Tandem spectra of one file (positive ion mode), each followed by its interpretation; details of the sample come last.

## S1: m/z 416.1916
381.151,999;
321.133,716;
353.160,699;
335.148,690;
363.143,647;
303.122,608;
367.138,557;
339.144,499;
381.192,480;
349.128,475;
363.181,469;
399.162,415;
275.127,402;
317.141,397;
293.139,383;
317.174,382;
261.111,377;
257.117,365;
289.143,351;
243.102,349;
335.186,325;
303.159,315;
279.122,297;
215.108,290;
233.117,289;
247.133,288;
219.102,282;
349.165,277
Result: Ion C19H30NO9+, likely [M+NH4]+ of C19H26O9; structure open. Observed at 6.3 min.
Peaks:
- 215.108 C14H15O2+
- 219.102 C13H15O3+
- 233.117 C14H17O3+
- 247.133 C15H19O3+
- 257.117 C16H17O3+
- 275.127 C16H19O4+
- 279.122 C15H19O5+
- 289.143 C17H21O4+
- 293.139 C16H21O5+
- 303.122 C17H19O5+
- 303.159 C18H23O4+
- 321.133 C17H21O6+ (C2H9NO3 lost)
- 335.148 C18H23O6+ (CH7NO3 lost)
- 339.144 C17H23O7+ (C2H7NO2 lost)
- 349.128 C18H21O7+ (CH9NO2 lost)
- 353.160 C18H25O7+ (CH5NO2 lost)
- 363.143 C19H23O7+ (2 H2O + NH3 lost)
- 367.138 C18H23O8+ (CH7NO lost)

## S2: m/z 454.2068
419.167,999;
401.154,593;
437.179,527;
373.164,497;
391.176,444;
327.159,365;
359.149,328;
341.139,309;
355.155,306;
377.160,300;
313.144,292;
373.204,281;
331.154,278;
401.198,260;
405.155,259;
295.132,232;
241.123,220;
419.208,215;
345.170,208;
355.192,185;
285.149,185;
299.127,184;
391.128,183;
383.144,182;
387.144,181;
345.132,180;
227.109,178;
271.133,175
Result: Ion C22H32NO9+, likely [M+NH4]+ of C22H28O9; structure open. Likely class: Prenol lipids. Observed at 6.3 min.
Peaks:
- 241.123 C16H17O2+
- 271.133 C17H19O3+
- 285.149 C18H21O3+
- 295.132 C19H19O3+
- 313.144 C19H21O4+
- 327.159 C20H23O4+
- 331.154 C19H23O5+
- 341.139 C20H21O5+
- 345.132 C19H21O6+
- 345.170 C20H25O5+
- 355.155 C21H23O5+ (CH9NO4 lost)
- 359.149 C20H23O6+ (C2H9NO3 lost)
- 373.164 C21H25O6+ (CH7NO3 lost)
- 377.160 C20H25O7+ (C2H7NO2 lost)
- 387.144 C21H23O7+ (CH9NO2 lost)
- 391.176 C21H27O7+ (CH5NO2 lost)
- 405.155 C21H25O8+ (CH7NO lost)
- 437.179 C22H29O9+ (NH3 lost)

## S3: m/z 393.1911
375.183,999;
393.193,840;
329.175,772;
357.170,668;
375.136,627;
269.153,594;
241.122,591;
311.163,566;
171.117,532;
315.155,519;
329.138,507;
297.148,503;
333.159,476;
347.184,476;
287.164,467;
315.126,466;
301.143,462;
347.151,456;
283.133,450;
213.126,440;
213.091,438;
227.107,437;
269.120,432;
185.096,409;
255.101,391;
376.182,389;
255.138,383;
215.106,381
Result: Ion C21H29O7+, likely [M+H]+ of C21H28O7; structure open. Observed at 6.4 min.
Peaks:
- 171.117 C13H15+
- 185.096 C13H13O+
- 213.091 C14H13O2+
- 215.106 C14H15O2+
- 227.107 C15H15O2+
- 241.122 C16H17O2+
- 255.138 C17H19O2+
- 269.153 C18H21O2+
- 283.133 C18H19O3+
- 287.164 C18H23O3+
- 297.148 C19H21O3+ (C2H8O4 lost)
- 301.143 C18H21O4+ (C3H8O3 lost)
- 311.163 C20H23O3+ (CH6O4 lost)
- 329.138 C19H21O5+ (C2H8O2 lost)
- 329.175 C20H25O4+ (CH2O2 + H2O lost)
- 347.184 C20H27O5+ (CH2O2 lost)
- 357.170 C21H25O5+ (2 H2O lost)
- 393.193 precursor

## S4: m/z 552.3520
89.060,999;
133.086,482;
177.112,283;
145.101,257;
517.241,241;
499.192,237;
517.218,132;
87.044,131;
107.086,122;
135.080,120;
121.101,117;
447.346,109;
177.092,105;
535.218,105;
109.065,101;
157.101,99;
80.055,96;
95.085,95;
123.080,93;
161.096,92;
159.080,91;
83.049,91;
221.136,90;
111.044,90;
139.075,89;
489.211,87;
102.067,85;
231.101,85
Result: Fragments with one fitting formula: 157.101 C12H13+, 145.101 C11H13+, 121.101 C9H13+, 111.044 C6H7O2+, 107.086 C8H11+, 95.085 C7H11+, 89.060 C4H9O2+, 87.044 C4H7O2+, 83.049 C5H7O+. Commonly read as 89.060 (polyethylene glycol unit), though other structures fit. Formula candidates: C30H50NO8+ (score 0.29, explains 76%). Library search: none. Observed at 6.4 min.

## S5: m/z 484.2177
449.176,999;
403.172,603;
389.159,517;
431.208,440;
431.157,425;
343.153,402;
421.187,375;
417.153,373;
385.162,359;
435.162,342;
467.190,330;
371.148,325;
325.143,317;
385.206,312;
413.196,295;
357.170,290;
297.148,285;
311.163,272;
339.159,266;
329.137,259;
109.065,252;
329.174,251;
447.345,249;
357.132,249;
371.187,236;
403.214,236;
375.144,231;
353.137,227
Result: Ion C23H34NO10+, likely [M+NH4]+ of C23H30O10; structure open. Observed at 6.5 min.
Peaks:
- 109.065 C7H9O+
- 311.163 C20H23O3+
- 325.143 C20H21O4+
- 329.174 C20H25O4+
- 339.159 C21H23O4+
- 343.153 C20H23O5+
- 353.137 C21H21O5+
- 357.132 C20H21O6+
- 357.170 C21H25O5+
- 371.148 C21H23O6+
- 371.187 C22H27O5+
- 375.144 C20H23O7+
- 389.159 C21H25O7+ (C2H9NO3 lost)
- 417.153 C22H25O8+ (CH9NO2 lost)
- 421.187 C22H29O8+ (CH5NO2 lost)
- 467.190 C23H31O10+ (NH3 lost)

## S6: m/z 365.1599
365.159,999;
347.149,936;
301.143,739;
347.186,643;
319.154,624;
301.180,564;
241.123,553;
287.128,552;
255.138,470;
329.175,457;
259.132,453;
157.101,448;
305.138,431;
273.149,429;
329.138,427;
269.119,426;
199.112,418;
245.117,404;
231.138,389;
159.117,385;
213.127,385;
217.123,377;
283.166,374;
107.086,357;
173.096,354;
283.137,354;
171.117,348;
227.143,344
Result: Ion C19H25O7+, likely [M+H]+ of C19H24O7; structure open. Observed at 6.5 min.
Peaks:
- 107.086 C8H11+
- 157.101 C12H13+
- 159.117 C12H15+
- 171.117 C13H15+
- 173.096 C12H13O+
- 199.112 C14H15O+
- 213.127 C15H17O+
- 217.123 C14H17O2+
- 227.143 C16H19O+
- 231.138 C15H19O2+
- 241.123 C16H17O2+
- 245.117 C15H17O3+
- 255.138 C17H19O2+
- 259.132 C16H19O3+
- 269.119 C17H17O3+ (C2H8O4 lost)
- 273.149 C17H21O3+ (C2H4O4 lost)
- 287.128 C17H19O4+ (C2H6O3 lost)
- 301.143 C18H21O4+ (CH2O2 + H2O lost)
- 305.138 C17H21O5+ (C2H4O2 lost)
- 319.154 C18H23O5+ (CH2O2 lost)
- 329.138 C19H21O5+ (2 H2O lost)
- 347.149 C19H23O6+ (H2O lost)
- 365.159 precursor

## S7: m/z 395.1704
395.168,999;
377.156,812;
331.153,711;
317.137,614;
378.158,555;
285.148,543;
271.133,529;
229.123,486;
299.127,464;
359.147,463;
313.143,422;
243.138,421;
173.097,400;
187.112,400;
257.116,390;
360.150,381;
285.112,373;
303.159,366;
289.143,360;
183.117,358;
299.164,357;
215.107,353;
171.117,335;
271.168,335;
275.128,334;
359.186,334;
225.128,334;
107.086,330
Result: Ion C20H27O8+, likely [M+H]+ of C20H26O8; structure open. Observed at 6.6 min.
Chance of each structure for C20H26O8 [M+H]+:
- C=C1CC2OC(=O)C(C)C2C(CC(=O)O)(C(=O)OC)C1CCC(C)=CC(=O)O 15%
- something else 85%
Peaks:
- 107.086 C8H11+
- 171.117 C13H15+
- 173.097 C12H13O+
- 183.117 C14H15+
- 187.112 C13H15O+
- 215.107 C14H15O2+
- 225.128 C16H17O+
- 229.123 C15H17O2+
- 243.138 C16H19O2+
- 257.116 C16H17O3+
- 271.133 C17H19O3+
- 271.168 C18H23O2+
- 275.128 C16H19O4+
- 285.112 C17H17O4+
- 285.148 C18H21O3+
- 289.143 C17H21O4+
- 299.127 C18H19O4+ (C2H8O4 lost)
- 299.164 C19H23O3+ (CH4O5 lost)
- 303.159 C18H23O4+ (C2H4O4 lost)
- 313.143 C19H21O4+ (CH6O4 lost)
- 317.137 C18H21O5+ (C2H6O3 lost)
- 331.153 C19H23O5+ (CH2O2 + H2O lost)
- 359.147 C20H23O6+ (2 H2O lost)
- 395.168 precursor

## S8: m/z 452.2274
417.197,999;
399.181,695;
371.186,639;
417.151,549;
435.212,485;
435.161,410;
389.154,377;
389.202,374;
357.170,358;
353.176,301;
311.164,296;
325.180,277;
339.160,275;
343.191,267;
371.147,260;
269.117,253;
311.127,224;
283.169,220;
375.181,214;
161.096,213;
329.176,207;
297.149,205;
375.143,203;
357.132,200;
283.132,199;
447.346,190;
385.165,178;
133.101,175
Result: Composition C23H34NO8+; not identified further. Observed at 6.6 min.
Peaks:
- 133.101 C10H13+
- 161.096 C11H13O+
- 283.169 C19H23O2+
- 311.164 C20H23O3+
- 325.180 C21H25O3+
- 329.176 C20H25O4+
- 339.160 C21H23O4+
- 343.191 C21H27O4+
- 353.176 C22H25O4+ (CH9NO4 lost)
- 357.132 C20H21O6+ (C3H13NO2 lost)
- 357.170 C21H25O5+ (C2H9NO3 lost)
- 371.147 C21H23O6+ (C2H11NO2 lost)
- 371.186 C22H27O5+ (CH7NO3 lost)
- 375.143 C20H23O7+ (C3H11NO lost)
- 375.181 C21H27O6+ (C2H7NO2 lost)
- 385.165 C22H25O6+ (CH9NO2 lost)
- 389.202 C18H31NO8+•
- 399.181 C23H27O6+ (2 H2O + NH3 lost)

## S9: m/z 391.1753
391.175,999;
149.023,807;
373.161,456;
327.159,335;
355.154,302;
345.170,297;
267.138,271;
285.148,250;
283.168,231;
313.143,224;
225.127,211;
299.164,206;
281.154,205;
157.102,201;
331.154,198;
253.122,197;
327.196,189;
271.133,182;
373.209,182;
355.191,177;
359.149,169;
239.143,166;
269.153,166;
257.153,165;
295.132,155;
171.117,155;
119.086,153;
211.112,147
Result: Ion C21H27O7+, likely [M+H]+ of C21H26O7; structure open. Observed at 6.7 min.
Peaks:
- 119.086 C9H11+
- 149.023 C8H5O3+
- 157.102 C12H13+
- 171.117 C13H15+
- 211.112 C15H15O+
- 225.127 C16H17O+
- 239.143 C17H19O+
- 253.122 C17H17O2+
- 257.153 C17H21O2+
- 267.138 C18H19O2+
- 269.153 C18H21O2+
- 271.133 C17H19O3+
- 281.154 C19H21O2+
- 283.168 C19H23O2+
- 285.148 C18H21O3+
- 295.132 C19H19O3+ (C2H8O4 lost)
- 299.164 C19H23O3+ (C2H4O4 lost)
- 313.143 C19H21O4+ (C2H6O3 lost)
- 327.159 C20H23O4+ (CH2O2 + H2O lost)
- 331.154 C19H23O5+ (C2H4O2 lost)
- 345.170 C20H25O5+ (CH2O2 lost)
- 355.154 C21H23O5+ (2 H2O lost)
- 359.149 C20H23O6+ (CH4O lost)
- 391.175 precursor

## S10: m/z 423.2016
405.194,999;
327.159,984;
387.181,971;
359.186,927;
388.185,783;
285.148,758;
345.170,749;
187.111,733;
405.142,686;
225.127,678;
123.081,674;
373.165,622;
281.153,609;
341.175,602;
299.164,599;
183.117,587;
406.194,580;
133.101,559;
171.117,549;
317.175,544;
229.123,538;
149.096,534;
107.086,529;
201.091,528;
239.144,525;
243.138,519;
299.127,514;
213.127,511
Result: Ion C22H31O8+, likely [M+H]+ of C22H30O8; structure open. Observed at 6.7 min.
Peaks:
- 107.086 C8H11+
- 123.081 C8H11O+
- 133.101 C10H13+
- 149.096 C10H13O+
- 171.117 C13H15+
- 183.117 C14H15+
- 187.111 C13H15O+
- 201.091 C13H13O2+
- 213.127 C15H17O+
- 225.127 C16H17O+
- 229.123 C15H17O2+
- 239.144 C17H19O+
- 243.138 C16H19O2+
- 281.153 C19H21O2+
- 285.148 C18H21O3+
- 299.164 C19H23O3+
- 317.175 C19H25O4+
- 327.159 C20H23O4+ (C2H8O4 lost)
- 341.175 C21H25O4+ (CH6O4 lost)
- 345.170 C20H25O5+ (C2H6O3 lost)
- 359.186 C21H27O5+ (CH2O2 + H2O lost)
- 373.165 C21H25O6+ (CH6O2 lost)
- 387.181 C22H27O6+ (2 H2O lost)

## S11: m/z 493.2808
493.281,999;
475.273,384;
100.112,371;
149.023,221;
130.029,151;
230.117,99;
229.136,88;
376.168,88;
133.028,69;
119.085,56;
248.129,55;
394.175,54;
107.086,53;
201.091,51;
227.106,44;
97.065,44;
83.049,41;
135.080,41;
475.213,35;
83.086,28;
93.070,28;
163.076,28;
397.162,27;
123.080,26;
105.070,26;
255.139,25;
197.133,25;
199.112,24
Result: Ion C28H37N4O4+, likely [M+H]+ of C28H36N4O4; structure open. Likely class: Benzene and substituted derivatives. A better scan would help confirm this. Observed at 6.8 min.
Chance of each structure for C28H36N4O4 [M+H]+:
- O=C1NCCCCCCNC(=O)c2cccc(c2)C(=O)NCCCCCCNC(=O)c2cccc1c2 24%
- O=C1NCCCCCCNC(=O)c2ccc(cc2)C(=O)NCCCCCCNC(=O)c2ccc1cc2 5%
- something else 71%
Peaks:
- 83.049 C5H7O+
- 83.086 C6H11+
- 93.070 C7H9+
- 97.065 C6H9O+
- 100.112 C6H14N+
- 105.070 C8H9+
- 107.086 C8H11+
- 119.085 C9H11+
- 123.080 C8H11O+
- 133.028 C8H5O2+
- 135.080 C9H11O+
- 149.023 C8H5O3+
- 163.076 C10H11O2+
- 197.133 C15H17+
- 199.112 C14H15O+
- 201.091 C13H13O2+
- 227.106 C15H15O2+
- 230.117 C14H16NO2+
- 248.129 C14H18NO3+
- 255.139 C17H19O2+
- 394.175 C22H24N3O4+ (C6H13N lost)
- 493.281 precursor

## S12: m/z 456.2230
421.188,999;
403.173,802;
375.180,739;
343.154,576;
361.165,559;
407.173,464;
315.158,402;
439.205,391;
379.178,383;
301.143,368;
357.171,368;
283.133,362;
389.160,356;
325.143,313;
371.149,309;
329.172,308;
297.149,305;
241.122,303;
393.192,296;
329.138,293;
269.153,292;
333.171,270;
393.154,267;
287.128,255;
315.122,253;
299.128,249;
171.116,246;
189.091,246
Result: Ion C22H34NO9+, likely [M+NH4]+ of C22H30O9; structure open. Observed at 6.8 min.
Peaks:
- 171.116 C13H15+
- 189.091 C12H13O2+
- 241.122 C16H17O2+
- 297.149 C19H21O3+
- 315.158 C19H23O4+
- 325.143 C20H21O4+
- 329.138 C19H21O5+
- 333.171 C19H25O5+
- 343.154 C20H23O5+
- 357.171 C21H25O5+ (CH9NO4 lost)
- 361.165 C20H25O6+ (C2H9NO3 lost)
- 371.149 C21H23O6+ (CH11NO3 lost)
- 375.180 C21H27O6+ (CH7NO3 lost)
- 389.160 C21H25O7+ (CH9NO2 lost)
- 393.154 C20H25O8+ (C2H9NO lost)
- 393.192 C21H29O7+ (CH5NO2 lost)
- 403.173 C22H27O7+ (2 H2O + NH3 lost)

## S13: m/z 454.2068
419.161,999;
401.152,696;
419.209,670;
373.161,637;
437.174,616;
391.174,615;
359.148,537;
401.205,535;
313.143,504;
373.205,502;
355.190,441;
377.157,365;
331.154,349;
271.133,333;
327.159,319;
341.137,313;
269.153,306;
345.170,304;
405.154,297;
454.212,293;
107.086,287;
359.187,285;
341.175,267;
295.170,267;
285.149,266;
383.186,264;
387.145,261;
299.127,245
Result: Composition C22H32NO9+; not identified further. Observed at 6.8 min.
Peaks:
- 107.086 C8H11+
- 269.153 C18H21O2+
- 271.133 C17H19O3+
- 285.149 C18H21O3+
- 295.170 C20H23O2+
- 313.143 C19H21O4+
- 327.159 C20H23O4+
- 331.154 C19H23O5+
- 341.137 C20H21O5+
- 341.175 C21H25O4+
- 345.170 C20H25O5+
- 359.148 C20H23O6+ (C2H9NO3 lost)
- 359.187 C21H27O5+ (CH5NO4 lost)
- 387.145 C21H23O7+ (CH9NO2 lost)
- 391.174 C21H27O7+ (CH5NO2 lost)
- 401.205 C19H31NO8+•
- 405.154 C21H25O8+ (CH7NO lost)
- 454.212 precursor

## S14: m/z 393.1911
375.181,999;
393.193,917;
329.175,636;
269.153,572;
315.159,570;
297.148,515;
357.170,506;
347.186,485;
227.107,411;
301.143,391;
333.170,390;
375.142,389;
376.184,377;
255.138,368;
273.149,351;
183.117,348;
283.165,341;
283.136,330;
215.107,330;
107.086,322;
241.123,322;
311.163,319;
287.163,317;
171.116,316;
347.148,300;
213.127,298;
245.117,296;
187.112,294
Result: Ion C21H29O7+, likely [M+H]+ of C21H28O7; structure open. Likely class: Prenol lipids. Observed at 6.9 min.
Peaks:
- 107.086 C8H11+
- 171.116 C13H15+
- 183.117 C14H15+
- 187.112 C13H15O+
- 213.127 C15H17O+
- 215.107 C14H15O2+
- 227.107 C15H15O2+
- 241.123 C16H17O2+
- 245.117 C15H17O3+
- 255.138 C17H19O2+
- 269.153 C18H21O2+
- 273.149 C17H21O3+
- 287.163 C18H23O3+
- 297.148 C19H21O3+ (C2H8O4 lost)
- 301.143 C18H21O4+ (C3H8O3 lost)
- 311.163 C20H23O3+ (CH6O4 lost)
- 315.159 C19H23O4+ (C2H6O3 lost)
- 329.175 C20H25O4+ (CH2O2 + H2O lost)
- 333.170 C19H25O5+ (C2H4O2 lost)
- 347.148 C19H23O6+ (C2H6O lost)
- 347.186 C20H27O5+ (CH2O2 lost)
- 357.170 C21H25O5+ (2 H2O lost)
- 375.181 C21H27O6+ (H2O lost)
- 393.193 precursor

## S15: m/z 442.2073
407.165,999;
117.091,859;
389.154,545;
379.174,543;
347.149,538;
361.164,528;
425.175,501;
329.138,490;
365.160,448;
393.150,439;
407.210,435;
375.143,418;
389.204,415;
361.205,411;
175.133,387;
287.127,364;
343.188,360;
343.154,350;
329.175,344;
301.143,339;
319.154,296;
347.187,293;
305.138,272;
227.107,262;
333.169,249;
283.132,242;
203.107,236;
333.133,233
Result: Composition C21H32NO9+; not identified further. Observed at 7.0 min.
Peaks:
- 117.091 C6H13O2+
- 175.133 C9H19O3+
- 203.107 C13H15O2+
- 227.107 C15H15O2+
- 283.132 C18H19O3+
- 301.143 C18H21O4+
- 305.138 C17H21O5+
- 319.154 C18H23O5+
- 329.138 C19H21O5+
- 329.175 C20H25O4+
- 333.133 C18H21O6+
- 333.169 C19H25O5+
- 343.154 C20H23O5+ (CH9NO4 lost)
- 347.149 C19H23O6+ (C2H9NO3 lost)
- 347.187 C20H27O5+ (CH5NO4 lost)
- 361.164 C20H25O6+ (CH7NO3 lost)
- 365.160 C19H25O7+ (C2H7NO2 lost)
- 375.143 C20H23O7+ (CH9NO2 lost)
- 379.174 C20H27O7+ (CH5NO2 lost)
- 389.204 C18H31NO8+•

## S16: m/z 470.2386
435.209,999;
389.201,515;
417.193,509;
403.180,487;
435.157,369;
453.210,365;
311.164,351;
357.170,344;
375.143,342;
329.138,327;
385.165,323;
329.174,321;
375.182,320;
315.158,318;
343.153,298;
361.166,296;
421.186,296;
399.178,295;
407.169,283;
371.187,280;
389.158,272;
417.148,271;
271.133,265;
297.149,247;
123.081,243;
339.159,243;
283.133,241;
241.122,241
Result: Ion C23H36NO9+, likely [M+NH4]+ of C23H32O9; structure open. Observed at 7.0 min.
Peaks:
- 123.081 C8H11O+
- 241.122 C16H17O2+
- 311.164 C20H23O3+
- 329.174 C20H25O4+
- 339.159 C21H23O4+
- 343.153 C20H23O5+
- 357.170 C21H25O5+
- 361.166 C20H25O6+
- 371.187 C22H27O5+ (CH9NO4 lost)
- 375.143 C20H23O7+ (C3H13NO2 lost)
- 375.182 C21H27O6+ (C2H9NO3 lost)
- 385.165 C22H25O6+ (CH11NO3 lost)
- 389.158 C21H25O7+ (C2H11NO2 lost)
- 399.178 C23H27O6+ (H9NO3 lost)
- 407.169 C21H27O8+ (C2H9NO lost)
- 417.193 C23H29O7+ (2 H2O + NH3 lost)
- 421.186 C22H29O8+ (CH7NO lost)
- 453.210 C23H33O9+ (NH3 lost)

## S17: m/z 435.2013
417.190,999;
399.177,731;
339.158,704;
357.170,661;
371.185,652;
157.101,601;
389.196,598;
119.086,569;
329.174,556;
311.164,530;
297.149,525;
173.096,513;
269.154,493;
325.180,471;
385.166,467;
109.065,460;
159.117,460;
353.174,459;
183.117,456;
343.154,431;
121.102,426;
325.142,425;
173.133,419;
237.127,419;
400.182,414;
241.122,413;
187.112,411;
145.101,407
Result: Ion C23H31O8+, likely [M+H]+ of C23H30O8; structure open. Observed at 7.0 min.
Peaks:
- 109.065 C7H9O+
- 119.086 C9H11+
- 121.102 C9H13+
- 145.101 C11H13+
- 157.101 C12H13+
- 159.117 C12H15+
- 173.096 C12H13O+
- 173.133 C13H17+
- 183.117 C14H15+
- 187.112 C13H15O+
- 237.127 C17H17O+
- 241.122 C16H17O2+
- 269.154 C18H21O2+
- 297.149 C19H21O3+
- 311.164 C20H23O3+
- 325.142 C20H21O4+
- 325.180 C21H25O3+
- 329.174 C20H25O4+
- 339.158 C21H23O4+ (C2H8O4 lost)
- 343.154 C20H23O5+ (C3H8O3 lost)
- 353.174 C22H25O4+ (CH6O4 lost)
- 357.170 C21H25O5+ (C2H6O3 lost)
- 371.185 C22H27O5+ (CH2O2 + H2O lost)
- 385.166 C22H25O6+ (CH6O2 lost)
- 389.196 C22H29O6+ (CH2O2 lost)
- 417.190 C23H29O7+ (H2O lost)

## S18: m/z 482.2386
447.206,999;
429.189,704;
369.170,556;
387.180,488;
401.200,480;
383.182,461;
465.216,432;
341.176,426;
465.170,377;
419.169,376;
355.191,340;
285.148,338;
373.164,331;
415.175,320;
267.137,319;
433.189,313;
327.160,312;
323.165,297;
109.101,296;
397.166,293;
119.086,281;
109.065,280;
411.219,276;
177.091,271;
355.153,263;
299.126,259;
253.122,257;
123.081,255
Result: Ion C24H36NO9+, likely [M+NH4]+ of C24H32O9; structure open. Observed at 7.0 min.
Peaks:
- 109.065 C7H9O+
- 109.101 C8H13+
- 119.086 C9H11+
- 123.081 C8H11O+
- 177.091 C11H13O2+
- 253.122 C17H17O2+
- 285.148 C18H21O3+
- 323.165 C21H23O3+
- 341.176 C21H25O4+
- 355.153 C21H23O5+
- 355.191 C22H27O4+
- 369.170 C22H25O5+
- 373.164 C21H25O6+
- 387.180 C22H27O6+ (C2H9NO3 lost)
- 397.166 C23H25O6+ (CH11NO3 lost)
- 415.175 C23H27O7+ (CH9NO2 lost)
- 419.169 C22H27O8+ (C2H9NO lost)
- 429.189 C24H29O7+ (2 H2O + NH3 lost)

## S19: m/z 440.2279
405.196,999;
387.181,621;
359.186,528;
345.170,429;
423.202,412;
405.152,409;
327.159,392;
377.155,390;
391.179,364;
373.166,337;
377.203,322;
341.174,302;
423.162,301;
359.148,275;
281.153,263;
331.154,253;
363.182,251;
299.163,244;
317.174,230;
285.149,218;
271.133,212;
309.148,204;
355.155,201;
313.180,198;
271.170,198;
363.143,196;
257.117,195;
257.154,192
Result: Composition C22H34NO8+; not identified further. Observed at 7.1 min.
Peaks:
- 257.154 C17H21O2+
- 271.170 C18H23O2+
- 281.153 C19H21O2+
- 299.163 C19H23O3+
- 309.148 C20H21O3+
- 313.180 C20H25O3+
- 317.174 C19H25O4+
- 327.159 C20H23O4+
- 331.154 C19H23O5+
- 341.174 C21H25O4+ (CH9NO4 lost)
- 345.170 C20H25O5+ (C2H9NO3 lost)
- 355.155 C21H23O5+ (CH11NO3 lost)
- 359.148 C20H23O6+ (C2H11NO2 lost)
- 359.186 C21H27O5+ (CH7NO3 lost)
- 363.143 C19H23O7+ (C3H11NO lost)
- 363.182 C20H27O6+ (C2H7NO2 lost)
- 373.166 C21H25O6+ (CH9NO2 lost)
- 387.181 C22H27O6+ (2 H2O + NH3 lost)
- 423.202 C22H31O8+ (NH3 lost)

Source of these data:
Source given for the study: environmental samples
Instrument: Q Exactive
Material: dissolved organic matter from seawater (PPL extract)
Extract: solid phase extraction (PPL), methanol
Method: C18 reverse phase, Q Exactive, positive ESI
Project: Lab ETNP 2017 and 2018
Keywords: DOM, marine metabolomes
MassIVE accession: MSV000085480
